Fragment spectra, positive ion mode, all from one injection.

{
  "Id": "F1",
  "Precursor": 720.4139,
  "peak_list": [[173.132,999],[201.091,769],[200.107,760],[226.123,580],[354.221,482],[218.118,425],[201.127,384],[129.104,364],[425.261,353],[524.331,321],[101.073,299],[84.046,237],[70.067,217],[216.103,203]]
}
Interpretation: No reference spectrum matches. Tentative formulas, best first: C35H62NO14+ 0.25. RT = 202 s

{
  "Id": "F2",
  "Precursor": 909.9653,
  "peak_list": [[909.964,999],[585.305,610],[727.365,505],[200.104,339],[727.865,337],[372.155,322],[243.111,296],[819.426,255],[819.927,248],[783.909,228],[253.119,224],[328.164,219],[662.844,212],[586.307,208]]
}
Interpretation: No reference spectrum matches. Formula: undetermined. RT = 204 s

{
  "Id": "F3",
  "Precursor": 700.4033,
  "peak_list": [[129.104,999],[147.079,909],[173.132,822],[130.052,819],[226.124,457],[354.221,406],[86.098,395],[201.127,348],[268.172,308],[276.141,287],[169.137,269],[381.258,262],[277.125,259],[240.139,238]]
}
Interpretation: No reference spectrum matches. Formula: undetermined. Fragments with one fitting formula: 86.098 C5H12N+. Commonly read as 86.098 (leucine or isoleucine immonium), though other structures fit. RT = 203 s

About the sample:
Organism: Mus musculus
MS platform: impact
Sample: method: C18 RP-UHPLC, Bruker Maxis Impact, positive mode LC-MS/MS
